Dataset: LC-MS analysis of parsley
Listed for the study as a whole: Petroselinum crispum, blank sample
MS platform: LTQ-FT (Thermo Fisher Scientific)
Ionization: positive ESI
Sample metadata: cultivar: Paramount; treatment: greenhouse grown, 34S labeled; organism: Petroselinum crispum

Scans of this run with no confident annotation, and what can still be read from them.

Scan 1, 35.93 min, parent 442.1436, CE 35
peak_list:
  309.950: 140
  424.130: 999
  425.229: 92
Candidate ion formulas, none certain: C19H22F2N3O7+ 0.09. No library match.

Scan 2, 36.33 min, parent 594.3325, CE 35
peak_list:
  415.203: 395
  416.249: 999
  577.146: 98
Candidate ion formulas, none certain: C28H54NO8P2+ 0.40. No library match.

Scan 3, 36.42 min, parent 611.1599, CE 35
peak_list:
  287.075: 247  # C12H15O8+
  449.071: 999  # C20H17O12+
The ion is C27H31O16+. A better scan would help confirm this.

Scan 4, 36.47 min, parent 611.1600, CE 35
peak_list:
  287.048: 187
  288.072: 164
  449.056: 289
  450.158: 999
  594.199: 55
The ion is C27H31O16+. A better scan would help confirm this. Some main peaks are unassigned, so the spectrum may be mixed.

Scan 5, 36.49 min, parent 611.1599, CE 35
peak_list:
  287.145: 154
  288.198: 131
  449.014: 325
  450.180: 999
The ion is C27H31O16+. A better scan would help confirm this. Some main peaks are unassigned, so the spectrum may be mixed.

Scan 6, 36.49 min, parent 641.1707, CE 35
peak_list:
  317.096: 268  # C24H13O+
  479.046: 999  # C20H15O14+
Ion formula probably C28H33O17+.

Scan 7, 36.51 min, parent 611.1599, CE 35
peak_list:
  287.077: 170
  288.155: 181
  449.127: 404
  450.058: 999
The ion is C27H31O16+. A better scan would help confirm this. Some main peaks are unassigned, so the spectrum may be mixed.

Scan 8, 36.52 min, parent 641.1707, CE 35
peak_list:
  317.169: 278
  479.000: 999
The ion is C28H33O17+. A better scan would help confirm this. Some main peaks are unassigned, so the spectrum may be mixed.

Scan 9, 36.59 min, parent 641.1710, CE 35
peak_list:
  317.152: 137
  318.177: 195
  479.279: 291
  480.077: 999  # C17H20O16+•
  624.512: 57
Isorhamnetin-3,7-di-O-glucoside, COc1cc(-c2oc3cc(OC4OC(CO)C(O)C(O)C4O)cc(O)c3c(=O)c2OC2OC(CO)C(O)C(O)C2O)ccc1O or a close isomer (C28H32O17, [M+H]+). Likely class: Flavonoids. A better scan would help confirm this.

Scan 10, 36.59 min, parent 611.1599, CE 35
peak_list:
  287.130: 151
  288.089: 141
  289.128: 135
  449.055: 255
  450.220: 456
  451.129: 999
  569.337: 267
The ion is C27H31O16+.

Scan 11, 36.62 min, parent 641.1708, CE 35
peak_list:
  317.159: 245  # C15H25O7+
  318.227: 276
  479.004: 210
  480.141: 999  # C26H24O9+•
  624.065: 52
Ion formula probably C28H33O17+. A better scan would help confirm this.
Candidates, with the chance of each: 0.13 Petunidin 3,5-O-diglucoside, COc1cc(-c2[o+]c3cc(O)cc(OC4OC(CO)C(O)C(O)C4O)c3cc2OC2OC(CO)C(O)C(O)C2O)cc(O)c1O as [M]+; 0.11 COc1c(-c2ccc(OC3OC(CO)C(O)C(O)C3O)c(O)c2)oc2cc(OC3OC(CO)C(O)C(O)C3O)cc(O)c2c1=O as [M+H]+; 0.04 COc1cc(-c2oc3cc(O)cc(O)c3c(=O)c2OC2OC(CO)C(O)C(O)C2O)ccc1OC1OC(O)C(O)C(O)C1CO as [M+H]+; 0.03 COc1cc(-c2[o+]c3cc(OC4OC(CO)C(O)C(O)C4O)cc(O)c3cc2OC2OC(CO)C(O)C(O)C2O)cc(O)c1O as [M]+; 0.69 something else

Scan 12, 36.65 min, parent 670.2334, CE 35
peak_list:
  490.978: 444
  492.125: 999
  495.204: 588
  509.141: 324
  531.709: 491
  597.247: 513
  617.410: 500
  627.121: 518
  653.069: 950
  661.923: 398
The ion is C30H40NO16+. This ion alone may not settle the call. Some main peaks are unassigned, so the spectrum may be mixed.

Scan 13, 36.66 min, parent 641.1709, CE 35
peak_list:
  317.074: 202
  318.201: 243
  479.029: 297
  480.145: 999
Ion formula probably C28H33O17+. A better scan would help confirm this.

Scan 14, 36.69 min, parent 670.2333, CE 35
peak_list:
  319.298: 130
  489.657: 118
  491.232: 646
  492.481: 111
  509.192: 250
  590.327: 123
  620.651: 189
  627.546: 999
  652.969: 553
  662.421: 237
The ion is C30H40NO16+. This ion alone may not settle the call. Some main peaks are unassigned, so the spectrum may be mixed.

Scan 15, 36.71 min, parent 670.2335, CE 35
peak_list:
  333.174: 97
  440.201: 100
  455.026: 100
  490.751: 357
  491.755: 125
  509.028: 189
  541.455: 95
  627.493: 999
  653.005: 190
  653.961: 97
The ion is C30H40NO16+. This ion alone may not settle the call. Some main peaks are unassigned, so the spectrum may be mixed.

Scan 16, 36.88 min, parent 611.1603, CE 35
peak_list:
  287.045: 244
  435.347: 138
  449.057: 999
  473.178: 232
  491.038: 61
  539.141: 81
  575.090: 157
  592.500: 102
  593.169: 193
Ion formula probably C27H31O16+.

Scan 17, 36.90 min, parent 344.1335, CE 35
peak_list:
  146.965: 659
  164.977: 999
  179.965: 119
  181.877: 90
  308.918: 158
The ion is C15H22NO8+. A better scan would help confirm this. Some main peaks are unassigned, so the spectrum may be mixed.

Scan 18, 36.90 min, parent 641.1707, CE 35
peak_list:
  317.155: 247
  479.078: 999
Ion formula probably C28H33O17+. A better scan would help confirm this.

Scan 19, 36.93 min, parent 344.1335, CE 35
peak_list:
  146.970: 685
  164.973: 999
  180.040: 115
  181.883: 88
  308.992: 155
The ion is C15H22NO8+. A better scan would help confirm this. Some main peaks are unassigned, so the spectrum may be mixed.

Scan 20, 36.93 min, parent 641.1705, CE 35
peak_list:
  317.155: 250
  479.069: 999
Ion formula probably C28H33O17+. A better scan would help confirm this.

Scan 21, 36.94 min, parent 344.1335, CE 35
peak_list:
  147.028: 569  # C5H7O5+
  148.037: 633
  164.991: 825
  165.969: 999
  180.064: 140
  181.004: 103
  181.990: 47
  182.980: 81
  309.983: 280
The ion is C15H22NO8+. Likely class: Organooxygen compounds. A better scan would help confirm this.

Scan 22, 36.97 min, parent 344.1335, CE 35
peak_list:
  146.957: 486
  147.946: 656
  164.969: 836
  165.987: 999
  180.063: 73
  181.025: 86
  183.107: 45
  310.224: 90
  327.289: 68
The ion is C15H22NO8+. A better scan would help confirm this. Some main peaks are unassigned, so the spectrum may be mixed.

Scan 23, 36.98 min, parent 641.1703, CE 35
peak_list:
  317.100: 151
  318.090: 133  # C20H14O4+•
  319.177: 163
  478.993: 251
  480.111: 401  # C18H24O15+•
  481.173: 999  # C23H29O11+
Likely Isorhamnetin-3,7-di-O-glucoside, COc1cc(-c2oc3cc(OC4OC(CO)C(O)C(O)C4O)cc(O)c3c(=O)c2OC2OC(CO)C(O)C(O)C2O)ccc1O or a close isomer (C28H32O17, [M+H]+). Likely class: Flavonoids. A better scan would help confirm this.
Candidates, with the chance of each: 0.08 Isorhamnetin-3,7-di-O-glucoside, COc1cc(-c2oc3cc(OC4OC(CO)C(O)C(O)C4O)cc(O)c3c(=O)c2OC2OC(CO)C(O)C(O)C2O)ccc1O as [M+H]+; 0.03 Pedunculosumoside F, O=c1c(CO)c(-c2ccc(OC3OC(CO)C(O)C(O)C3O)c(O)c2)oc2cc(OC3OC(CO)C(O)C(O)C3O)cc(O)c12 as [M+H]+; 0.03 COc1cc(-c2oc3cc(O)cc(O)c3c(=O)c2OC2OC(CO)C(O)C(O)C2O)ccc1OC1OC(CO)C(O)C(O)C1O as [M+H]+; 0.03 Petunidin 3,5-O-diglucoside, COc1cc(-c2[o+]c3cc(O)cc(OC4OC(CO)C(O)C(O)C4O)c3cc2OC2OC(CO)C(O)C(O)C2O)cc(O)c1O as [M]+; 0.83 something else

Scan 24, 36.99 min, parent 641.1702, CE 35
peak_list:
  317.086: 242  # C13H17O9+
  318.147: 122  # C18H22O5+•
  479.139: 999  # C19H27O14+
  480.120: 504
Likely Isorhamnetin-3,7-di-O-glucoside, COc1cc(-c2oc3cc(OC4OC(CO)C(O)C(O)C4O)cc(O)c3c(=O)c2OC2OC(CO)C(O)C(O)C2O)ccc1O or a close isomer (C28H32O17, [M+H]+). Likely class: Flavonoids. A better scan would help confirm this.
Candidates, with the chance of each: 0.08 Isorhamnetin-3,7-di-O-glucoside, COc1cc(-c2oc3cc(OC4OC(CO)C(O)C(O)C4O)cc(O)c3c(=O)c2OC2OC(CO)C(O)C(O)C2O)ccc1O as [M+H]+; 0.03 Pedunculosumoside F, O=c1c(CO)c(-c2ccc(OC3OC(CO)C(O)C(O)C3O)c(O)c2)oc2cc(OC3OC(CO)C(O)C(O)C3O)cc(O)c12 as [M+H]+; 0.03 COc1cc(-c2oc3cc(O)cc(O)c3c(=O)c2OC2OC(CO)C(O)C(O)C2O)ccc1OC1OC(CO)C(O)C(O)C1O as [M+H]+; 0.03 Petunidin 3,5-O-diglucoside, COc1cc(-c2[o+]c3cc(O)cc(OC4OC(CO)C(O)C(O)C4O)c3cc2OC2OC(CO)C(O)C(O)C2O)cc(O)c1O as [M]+; 0.83 something else

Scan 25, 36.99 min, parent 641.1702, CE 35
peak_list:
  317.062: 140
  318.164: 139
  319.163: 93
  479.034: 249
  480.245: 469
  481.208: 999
Ion formula probably C28H33O17+. A better scan would help confirm this.

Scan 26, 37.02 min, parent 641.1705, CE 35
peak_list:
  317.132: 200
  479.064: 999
The ion is C28H33O17+. A better scan would help confirm this.

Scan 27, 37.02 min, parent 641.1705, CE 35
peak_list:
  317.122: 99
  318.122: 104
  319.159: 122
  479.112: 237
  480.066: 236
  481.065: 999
The ion is C28H33O17+. A better scan would help confirm this.

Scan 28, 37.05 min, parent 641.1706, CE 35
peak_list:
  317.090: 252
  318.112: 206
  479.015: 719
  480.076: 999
Ion formula probably C28H33O17+. A better scan would help confirm this.

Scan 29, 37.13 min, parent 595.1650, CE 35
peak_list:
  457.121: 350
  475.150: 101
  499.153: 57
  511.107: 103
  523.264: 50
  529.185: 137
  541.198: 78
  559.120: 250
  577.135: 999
Ion formula probably C27H31O15+. A better scan would help confirm this. Some main peaks are unassigned, so the spectrum may be mixed.

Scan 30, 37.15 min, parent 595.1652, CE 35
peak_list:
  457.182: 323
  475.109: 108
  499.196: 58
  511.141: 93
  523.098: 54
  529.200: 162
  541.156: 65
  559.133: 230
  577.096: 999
Ion formula probably C27H31O15+. A better scan would help confirm this. Some main peaks are unassigned, so the spectrum may be mixed.
